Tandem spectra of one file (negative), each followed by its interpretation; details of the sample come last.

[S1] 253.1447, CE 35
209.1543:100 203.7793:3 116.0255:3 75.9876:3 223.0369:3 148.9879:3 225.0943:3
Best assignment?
Likely formula C14H22O4 ([M-H]-, ion C14H21O4-). A better scan would help confirm this. The spectrum may be mixed. Eluted at 1.2 min.
Structure candidates for C14H22O4 [M-H]-, most likely first: C=C1C(=O)OC(CCCCCCCC)C1C(=O)O: 0.29 | 4-methyl-2-octyl-5-oxo-2H-furan-3-carboxylic acid, CCCCCCCCC1OC(=O)C(C)=C1C(=O)O: 0.06 | something else: 0.65
Peak assignments: m/z 209.1543 C13H21O2- (CO2 lost)

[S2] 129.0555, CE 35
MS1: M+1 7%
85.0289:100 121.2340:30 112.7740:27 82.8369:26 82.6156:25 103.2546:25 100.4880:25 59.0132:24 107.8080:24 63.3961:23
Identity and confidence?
The ion is C6H9O3-. Some main peaks are unassigned, so the spectrum may be mixed. Eluted at 1.2 min.

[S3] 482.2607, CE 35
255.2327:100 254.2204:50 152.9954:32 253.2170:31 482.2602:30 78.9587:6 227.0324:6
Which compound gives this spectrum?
Probably LPG 16:1, C22H43O9P, as [M-H]-. The selected precursor is its M+1 isotope peak. Eluted at 1.2 min.

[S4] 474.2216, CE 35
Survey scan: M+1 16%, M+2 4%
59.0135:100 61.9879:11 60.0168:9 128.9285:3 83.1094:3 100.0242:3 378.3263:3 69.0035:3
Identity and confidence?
Ion formula probably C26H33O8-. The selected precursor is its M+1 isotope peak. Eluted at 1.2 min.

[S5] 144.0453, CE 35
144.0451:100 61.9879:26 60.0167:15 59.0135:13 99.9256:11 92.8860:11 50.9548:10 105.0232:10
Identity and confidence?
Ion formula probably C9H6NO-. A better scan would help confirm this. The spectrum may be mixed. Eluted at 1.3 min.

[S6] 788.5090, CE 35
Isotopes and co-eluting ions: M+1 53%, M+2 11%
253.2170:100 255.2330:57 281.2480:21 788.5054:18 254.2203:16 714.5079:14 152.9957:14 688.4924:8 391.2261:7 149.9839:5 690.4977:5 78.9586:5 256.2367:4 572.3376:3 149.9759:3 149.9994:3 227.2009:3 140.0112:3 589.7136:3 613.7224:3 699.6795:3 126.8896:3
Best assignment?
Likely formula C41H76NO11P ([M-H]-, ion C41H75NO11P-). Class: Glycerophospholipids. Eluted at 1.3 min.
Peak assignments: m/z 788.5054 C41H75NO11P- (precursor) | m/z 714.5079 C39H73NO8P- (C2H2O3 lost) | m/z 391.2261 C26H31O3- | m/z 281.2480 C18H33O2- | m/z 255.2330 C16H31O2- | m/z 253.2170 C16H29O2- | m/z 152.9957 C3H6O5P- | m/z 78.9586 O3P-

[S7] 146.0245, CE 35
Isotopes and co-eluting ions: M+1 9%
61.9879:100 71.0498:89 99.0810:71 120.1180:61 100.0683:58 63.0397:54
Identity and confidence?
Ion formula probably C8H4NO2-. A better scan would help confirm this. Some main peaks are unassigned, so the spectrum may be mixed. Eluted at 1.3 min.

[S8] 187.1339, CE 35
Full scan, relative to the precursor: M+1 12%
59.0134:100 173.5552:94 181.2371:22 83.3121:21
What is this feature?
The ion is C10H19O3-. A better scan would help confirm this. Some main peaks are unassigned, so the spectrum may be mixed. Eluted at 1.3 min.

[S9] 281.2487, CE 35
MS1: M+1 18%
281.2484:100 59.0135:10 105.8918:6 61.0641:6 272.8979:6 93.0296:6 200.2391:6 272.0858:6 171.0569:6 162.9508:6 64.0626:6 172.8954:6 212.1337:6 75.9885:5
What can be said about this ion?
Ion formula probably C18H33O2-. May be an in-source fragment. Eluted at 1.3 min.

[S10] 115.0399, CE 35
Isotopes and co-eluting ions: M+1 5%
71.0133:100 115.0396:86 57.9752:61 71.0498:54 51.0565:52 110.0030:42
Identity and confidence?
Ion formula probably C5H7O3-. Eluted at 1.3 min.

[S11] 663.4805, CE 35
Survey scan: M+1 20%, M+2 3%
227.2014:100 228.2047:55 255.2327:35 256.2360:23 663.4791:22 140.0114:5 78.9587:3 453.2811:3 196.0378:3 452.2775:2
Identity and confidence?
[M-H]- of PE 30:0, C35H70NO8P. The selected precursor is its M+1 isotope peak. Eluted at 1.3 min.

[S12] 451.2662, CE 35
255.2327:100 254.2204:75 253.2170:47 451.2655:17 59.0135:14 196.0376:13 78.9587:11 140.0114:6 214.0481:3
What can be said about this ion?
Probably LPE 16:1, C21H42NO7P, as [M-H]-. The selected precursor is its M+1 isotope peak. Eluted at 1.3 min.

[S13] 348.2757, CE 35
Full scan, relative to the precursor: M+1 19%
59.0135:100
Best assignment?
The ion is C18H38NO5-. A better scan would help confirm this. Eluted at 1.3 min.
Structure candidates for C18H39NO5 [M-H]-, most likely first: 6-(dodecylamino)hexane-1,2,3,4,5-pentol, CCCCCCCCCCCCNCC(O)C(O)C(O)C(O)CO: 0.12 | something else: 0.88
Peak assignments: m/z 59.0135 C2H3O2-

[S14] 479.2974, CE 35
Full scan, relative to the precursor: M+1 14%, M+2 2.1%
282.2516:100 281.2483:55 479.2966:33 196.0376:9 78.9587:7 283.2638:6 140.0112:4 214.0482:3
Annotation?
The ion is C23H45NO7P-. The selected precursor is its M+1 isotope peak. Eluted at 1.3 min.

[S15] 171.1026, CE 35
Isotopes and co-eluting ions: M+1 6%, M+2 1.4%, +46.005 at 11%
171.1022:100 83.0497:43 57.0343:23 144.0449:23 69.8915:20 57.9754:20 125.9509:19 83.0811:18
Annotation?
Ion formula probably C9H15O3-. Eluted at 1.3 min.

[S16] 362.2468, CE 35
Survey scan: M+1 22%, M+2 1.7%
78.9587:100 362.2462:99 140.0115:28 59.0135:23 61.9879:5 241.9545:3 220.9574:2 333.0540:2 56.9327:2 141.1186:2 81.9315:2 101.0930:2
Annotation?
The ion is C18H37NO4P-. A better scan would help confirm this. Eluted at 1.3 min.
Peak assignments: m/z 362.2462 C18H37NO4P- (precursor) | m/z 140.0115 C2H7NO4P- | m/z 78.9587 O3P-

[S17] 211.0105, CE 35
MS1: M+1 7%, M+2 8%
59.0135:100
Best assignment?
Ion formula probably C6H11O4S2-. A better scan would help confirm this. Eluted at 1.3 min.
Peak assignments: m/z 59.0135 C2H3O2-

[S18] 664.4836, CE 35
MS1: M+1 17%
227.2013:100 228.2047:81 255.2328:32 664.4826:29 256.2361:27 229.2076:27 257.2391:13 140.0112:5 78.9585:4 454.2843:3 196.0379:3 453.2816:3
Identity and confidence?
Probably PE 30:0, C35H70NO8P, as [M-H]-. The selected precursor is its M+2 isotope peak. Eluted at 1.3 min.

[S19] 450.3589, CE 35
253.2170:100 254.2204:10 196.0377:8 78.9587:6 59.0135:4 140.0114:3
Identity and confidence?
The ion is C27H48NO4-. A better scan would help confirm this. The spectrum may be mixed. Eluted at 1.4 min.
Peak assignments: m/z 253.2170 C16H29O2-

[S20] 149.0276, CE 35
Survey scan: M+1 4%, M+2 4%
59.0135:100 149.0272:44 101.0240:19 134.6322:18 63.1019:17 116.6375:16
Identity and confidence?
Likely formula C5H10O3S ([M-H]-, ion C5H9O3S-). Eluted at 1.4 min.
Peak assignments: m/z 149.0272 C5H9O3S- (precursor) | m/z 101.0240 C4H5O3- (CH4S lost) | m/z 59.0135 C2H3O2- (C3H6OS lost)

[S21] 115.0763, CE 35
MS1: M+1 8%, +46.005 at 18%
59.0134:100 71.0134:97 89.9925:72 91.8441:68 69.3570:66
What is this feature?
Ion formula probably C6H11O2-. Some main peaks are unassigned, so the spectrum may be mixed. Eluted at 1.4 min.

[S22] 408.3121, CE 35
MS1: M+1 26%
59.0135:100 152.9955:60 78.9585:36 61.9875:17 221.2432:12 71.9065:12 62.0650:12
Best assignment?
Ion formula probably C24H42NO4-. A better scan would help confirm this. Some main peaks are unassigned, so the spectrum may be mixed. Eluted at 1.4 min.

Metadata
Sample origin: Vibrio cholerae
Mass spectrometer: Thermo Fusion Orbitrap
Material: bacterial cells
Strain: N16961 background
Method: hilic neg
Run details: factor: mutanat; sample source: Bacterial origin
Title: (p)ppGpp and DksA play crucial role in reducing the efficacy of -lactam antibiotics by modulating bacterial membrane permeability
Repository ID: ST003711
